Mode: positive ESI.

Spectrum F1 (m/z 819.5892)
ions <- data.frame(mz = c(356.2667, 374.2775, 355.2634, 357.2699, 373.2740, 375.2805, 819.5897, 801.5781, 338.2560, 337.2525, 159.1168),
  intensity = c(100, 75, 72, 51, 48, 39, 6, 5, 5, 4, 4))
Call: Tentative composition C48H81O10+. What was isolated is the M+2 isotope of that ion. RT = 13.4 min

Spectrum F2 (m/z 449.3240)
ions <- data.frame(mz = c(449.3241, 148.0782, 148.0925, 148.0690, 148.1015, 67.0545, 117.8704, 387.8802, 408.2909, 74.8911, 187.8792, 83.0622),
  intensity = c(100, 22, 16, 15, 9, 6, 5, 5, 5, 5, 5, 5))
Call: By mass alone: 67.0545 C5H7+. No confident formula. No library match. RT = 15.9 min

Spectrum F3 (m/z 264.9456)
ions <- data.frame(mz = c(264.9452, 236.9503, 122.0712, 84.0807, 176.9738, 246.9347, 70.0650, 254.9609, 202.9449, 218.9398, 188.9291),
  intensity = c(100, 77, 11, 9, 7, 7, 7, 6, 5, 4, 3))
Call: Reads as inorganic or metal-containing ion. Confidence 0.80. RT = 0.8 min

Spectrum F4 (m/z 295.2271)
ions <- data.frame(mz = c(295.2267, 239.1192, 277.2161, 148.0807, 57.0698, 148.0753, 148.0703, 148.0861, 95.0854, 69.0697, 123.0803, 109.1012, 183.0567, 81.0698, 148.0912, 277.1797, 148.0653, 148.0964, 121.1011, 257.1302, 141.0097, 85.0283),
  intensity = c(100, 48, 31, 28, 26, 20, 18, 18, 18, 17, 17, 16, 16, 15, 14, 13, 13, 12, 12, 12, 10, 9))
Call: Tentative composition C18H31O3+. RT = 14.5 min

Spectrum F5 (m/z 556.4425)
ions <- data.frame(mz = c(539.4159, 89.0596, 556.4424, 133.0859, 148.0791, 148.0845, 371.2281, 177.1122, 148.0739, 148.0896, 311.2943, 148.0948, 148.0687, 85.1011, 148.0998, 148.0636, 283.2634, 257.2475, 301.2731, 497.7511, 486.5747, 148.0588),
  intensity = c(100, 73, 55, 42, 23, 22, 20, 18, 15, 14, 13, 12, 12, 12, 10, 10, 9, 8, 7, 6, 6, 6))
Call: C28H62NO9+; most likely C28H58O9 as [M+NH4]+. No structure assigned. Likely class: Organooxygen compounds. Confidence 0.89. RT = 15.4 min.
Chance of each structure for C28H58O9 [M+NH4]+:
Octaethylene glycol monododecyl ether, CCCCCCCCCCCCOCCOCCOCCOCCOCCOCCOCCOCCO, p=47%
something else, p=53%
Peak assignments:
85.1011 = C6H13+
89.0596 = C4H9O2+
133.0859 = C6H13O3+
177.1122 = C8H17O4+
257.2475 = C16H33O2+
283.2634 = C18H35O2+
301.2731 = C18H37O3+
371.2281 = C16H35O9+
539.4159 = C28H59O9+
556.4424 = precursor

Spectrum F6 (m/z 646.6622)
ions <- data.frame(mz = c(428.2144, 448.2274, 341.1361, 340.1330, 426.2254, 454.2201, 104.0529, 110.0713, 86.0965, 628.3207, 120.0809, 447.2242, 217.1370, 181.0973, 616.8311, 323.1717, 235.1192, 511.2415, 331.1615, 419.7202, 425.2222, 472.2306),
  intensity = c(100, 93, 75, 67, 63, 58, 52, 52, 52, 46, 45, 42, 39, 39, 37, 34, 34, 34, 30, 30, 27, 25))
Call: By mass alone: 120.0809 C8H10N+, 110.0713 C5H8N3+, 86.0965 C5H12N+. No confident formula. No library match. RT = 6.2 min

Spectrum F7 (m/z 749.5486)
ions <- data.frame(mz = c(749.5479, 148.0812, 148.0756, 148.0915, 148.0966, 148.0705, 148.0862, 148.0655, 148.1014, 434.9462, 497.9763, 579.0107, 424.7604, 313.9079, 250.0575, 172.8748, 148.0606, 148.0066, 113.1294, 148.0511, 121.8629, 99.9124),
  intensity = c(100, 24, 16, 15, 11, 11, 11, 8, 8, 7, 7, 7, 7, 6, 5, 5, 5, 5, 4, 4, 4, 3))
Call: No confident formula. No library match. RT = 17.7 min

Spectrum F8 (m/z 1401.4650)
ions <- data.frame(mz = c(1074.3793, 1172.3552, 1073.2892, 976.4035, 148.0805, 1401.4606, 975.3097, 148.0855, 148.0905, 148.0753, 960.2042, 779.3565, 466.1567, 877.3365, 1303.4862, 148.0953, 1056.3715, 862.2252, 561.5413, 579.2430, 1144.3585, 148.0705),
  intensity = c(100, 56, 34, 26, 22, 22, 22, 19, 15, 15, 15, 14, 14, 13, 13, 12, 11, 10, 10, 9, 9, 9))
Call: Mass differences fit H3PO4 to 1303.4862. No confident formula. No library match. RT = 9.8 min

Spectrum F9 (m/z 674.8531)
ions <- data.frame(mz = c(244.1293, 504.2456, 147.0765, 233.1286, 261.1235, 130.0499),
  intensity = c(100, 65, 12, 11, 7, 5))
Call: By mass alone: 147.0765 C5H11N2O3+, 130.0499 C5H8NO3+. No confident formula. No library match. RT = 4.4 min

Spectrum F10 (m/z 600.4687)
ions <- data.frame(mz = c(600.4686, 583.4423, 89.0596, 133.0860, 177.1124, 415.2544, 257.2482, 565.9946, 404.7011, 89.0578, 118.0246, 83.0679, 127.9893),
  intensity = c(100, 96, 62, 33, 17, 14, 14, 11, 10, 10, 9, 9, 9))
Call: Likely Polidocanol, CCCCCCCCCCCCOCCOCCOCCOCCOCCOCCOCCOCCOCCO or a close isomer (C30H62O10, [M+NH4]+). Confidence 0.73. RT = 15.3 min.
Chance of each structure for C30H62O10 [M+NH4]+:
Polidocanol, CCCCCCCCCCCCOCCOCCOCCOCCOCCOCCOCCOCCOCCO, p=73%
something else, p=27%
Peak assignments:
89.0596 = C4H9O2+
133.0860 = C6H13O3+
177.1124 = C8H17O4+
257.2482 = C16H33O2+
415.2544 = C18H39O10+
583.4423 = C30H63O10+
600.4686 = precursor

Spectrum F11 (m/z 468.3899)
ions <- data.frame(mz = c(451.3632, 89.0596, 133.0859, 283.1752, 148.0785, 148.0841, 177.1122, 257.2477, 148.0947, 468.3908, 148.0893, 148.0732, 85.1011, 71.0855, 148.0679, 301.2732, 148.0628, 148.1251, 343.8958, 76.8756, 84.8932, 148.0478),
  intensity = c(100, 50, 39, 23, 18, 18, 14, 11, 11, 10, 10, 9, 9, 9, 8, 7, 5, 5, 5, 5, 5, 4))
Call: C24H54NO7+; most likely C24H50O7 as [M+NH4]+. No structure assigned. Confidence 0.75. RT = 15.4 min.
Chance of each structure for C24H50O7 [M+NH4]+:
Hexaethylene glycol monododecyl ether, CCCCCCCCCCCCOCCOCCOCCOCCOCCOCCO, p=38%
something else, p=62%
Peak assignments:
71.0855 = C5H11+
85.1011 = C6H13+
257.2477 = C16H33O2+
283.1752 = C12H27O7+
451.3632 = C24H51O7+
468.3908 = precursor

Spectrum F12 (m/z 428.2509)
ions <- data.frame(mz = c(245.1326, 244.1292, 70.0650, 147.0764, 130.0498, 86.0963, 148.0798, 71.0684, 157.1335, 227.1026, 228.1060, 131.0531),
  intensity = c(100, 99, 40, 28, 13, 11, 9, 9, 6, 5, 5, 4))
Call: C19H34N5O6+; most likely C19H33N5O6 as [M+H]+. No structure assigned. Confidence 1.00. RT = 2.7 min.
Chance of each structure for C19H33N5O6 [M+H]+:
CCC(C)C(NC(=O)C(C)N)C(=O)N1CCCC1C(=O)NC(CCC(N)=O)C(=O)O (in silico), p=7%
CC(C)CC(NC(=O)C(C)N)C(=O)N1CCCC1C(=O)NC(CCC(N)=O)C(=O)O (in silico), p=6%
something else, p=87%
Peak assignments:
70.0650 = C4H8N+
86.0963 = C5H12N+
130.0498 = C5H8NO3+
147.0764 = C5H11N2O3+
157.1335 = C8H17N2O+
227.1026 = C10H15N2O4+
244.1292 = C10H18N3O4+

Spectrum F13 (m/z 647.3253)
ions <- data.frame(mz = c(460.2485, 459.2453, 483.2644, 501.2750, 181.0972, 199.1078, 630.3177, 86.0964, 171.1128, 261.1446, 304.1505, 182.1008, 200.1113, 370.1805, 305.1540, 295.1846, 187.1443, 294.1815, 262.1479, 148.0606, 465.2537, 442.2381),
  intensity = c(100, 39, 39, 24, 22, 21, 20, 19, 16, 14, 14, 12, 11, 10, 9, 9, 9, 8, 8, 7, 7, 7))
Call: C27H47N6O12+; most likely C27H46N6O12 as [M+H]+. No structure assigned. This scan alone may not settle the call. Confidence 0.91. RT = 4.0 min.
Peak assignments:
86.0964 = C5H12N+
171.1128 = C8H15N2O2+
181.0972 = C9H13N2O2+
187.1443 = C9H19N2O2+
199.1078 = C9H15N2O3+
261.1446 = C11H21N2O5+
294.1815 = C15H24N3O3+
304.1505 = C12H22N3O6+
305.1540 = C21H21O2+
459.2453 = C20H35N4O8+
483.2644 = C19H39N4O10+
501.2750 = C19H41N4O11+

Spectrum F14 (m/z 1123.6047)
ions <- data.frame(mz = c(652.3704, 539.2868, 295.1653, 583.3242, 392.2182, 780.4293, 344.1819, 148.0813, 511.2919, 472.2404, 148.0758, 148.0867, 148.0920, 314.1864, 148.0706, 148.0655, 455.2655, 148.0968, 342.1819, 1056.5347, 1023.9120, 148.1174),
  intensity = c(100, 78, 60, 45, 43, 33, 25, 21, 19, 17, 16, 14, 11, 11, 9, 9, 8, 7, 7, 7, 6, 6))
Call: No confident formula. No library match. RT = 13.3 min

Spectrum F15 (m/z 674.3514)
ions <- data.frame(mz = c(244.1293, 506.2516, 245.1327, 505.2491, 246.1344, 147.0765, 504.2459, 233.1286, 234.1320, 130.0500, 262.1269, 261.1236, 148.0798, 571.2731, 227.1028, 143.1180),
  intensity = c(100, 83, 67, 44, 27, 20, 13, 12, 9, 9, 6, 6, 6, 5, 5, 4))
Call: Tentatively CC(N)C(=O)NC(C(=O)N1CCCC1C(=O)NC(Cc1ccc(O)cc1)C(=O)N1CCCC1C(=O)NC(CCC(N)=O)C(=O)O)C(C)C or a related isomer (C32H47N7O9, [M+H]+). Confidence 0.50. RT = 4.4 min.
Chance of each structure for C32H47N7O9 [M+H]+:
CC(N)C(=O)NC(C(=O)N1CCCC1C(=O)NC(Cc1ccc(O)cc1)C(=O)N1CCCC1C(=O)NC(CCC(N)=O)C(=O)O)C(C)C, p=35%
something else, p=65%
Peak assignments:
130.0500 = C5H8NO3+
143.1180 = C7H15N2O+
147.0765 = C5H11N2O3+
227.1028 = C10H15N2O4+
233.1286 = C13H17N2O2+
244.1293 = C10H18N3O4+
245.1327 = C19H17+
261.1236 = C14H17N2O3+
504.2459 = C24H34N5O7+
505.2491 = C19H35N7O9+•

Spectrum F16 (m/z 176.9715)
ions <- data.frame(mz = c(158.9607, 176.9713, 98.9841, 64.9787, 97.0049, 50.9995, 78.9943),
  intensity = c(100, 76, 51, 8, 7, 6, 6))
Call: Tentatively Medronic acid, O=P(O)(O)CP(=O)(O)O or a related isomer (CH6O6P2, [M+H]+). Confidence 0.53. RT = 1.6 min.
Chance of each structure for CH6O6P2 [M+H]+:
Medronic acid, O=P(O)(O)CP(=O)(O)O, p=48%
something else, p=52%
Peak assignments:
97.0049 = CH6O3P+
158.9607 = CH5O5P2+
176.9713 = precursor

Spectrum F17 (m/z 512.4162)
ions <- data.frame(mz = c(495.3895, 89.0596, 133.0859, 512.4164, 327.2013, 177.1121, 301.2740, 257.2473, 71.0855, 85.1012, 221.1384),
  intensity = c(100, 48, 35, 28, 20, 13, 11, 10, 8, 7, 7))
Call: Tentatively Dodecylheptaglycol, CCCCCCCCCCCCOCCOCCOCCOCCOCCOCCOCCO or a related isomer (C26H54O8, [M+NH4]+). Confidence 0.66. RT = 15.4 min.
Chance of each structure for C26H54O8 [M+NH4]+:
Dodecylheptaglycol, CCCCCCCCCCCCOCCOCCOCCOCCOCCOCCOCCO, p=66%
something else, p=34%
Peak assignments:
71.0855 = C5H11+
85.1012 = C6H13+
89.0596 = C4H9O2+
133.0859 = C6H13O3+
177.1121 = C8H17O4+
221.1384 = C10H21O5+
257.2473 = C16H33O2+
327.2013 = C14H31O8+
495.3895 = C26H55O8+
512.4164 = precursor

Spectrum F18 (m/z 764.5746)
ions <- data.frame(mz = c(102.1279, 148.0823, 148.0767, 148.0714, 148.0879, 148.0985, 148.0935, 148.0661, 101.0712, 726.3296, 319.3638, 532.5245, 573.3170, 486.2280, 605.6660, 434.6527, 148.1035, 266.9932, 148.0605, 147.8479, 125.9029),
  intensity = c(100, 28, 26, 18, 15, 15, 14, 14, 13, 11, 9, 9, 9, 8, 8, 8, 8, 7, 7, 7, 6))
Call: By mass alone: 102.1279 C6H16N+, 101.0712 C4H9N2O+. No confident formula. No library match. RT = 16.4 min

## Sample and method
Organism: Escherichia coli
Mass spectrometer: Orbitrap Fusion Lumos
Preparation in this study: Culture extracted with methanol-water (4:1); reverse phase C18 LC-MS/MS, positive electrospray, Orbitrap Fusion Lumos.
This injection: method: C18 reverse phase, positive ESI, Orbitrap Fusion Lumos; strain: BL21(DE3); bile acid set: conjugated (TG); extract: methanol-water (4:1); material: bacterial culture; treatment: taurocholic acid and glycocholic acid; genotype: expressing Bifidobacterium bile salt hydrolase
Data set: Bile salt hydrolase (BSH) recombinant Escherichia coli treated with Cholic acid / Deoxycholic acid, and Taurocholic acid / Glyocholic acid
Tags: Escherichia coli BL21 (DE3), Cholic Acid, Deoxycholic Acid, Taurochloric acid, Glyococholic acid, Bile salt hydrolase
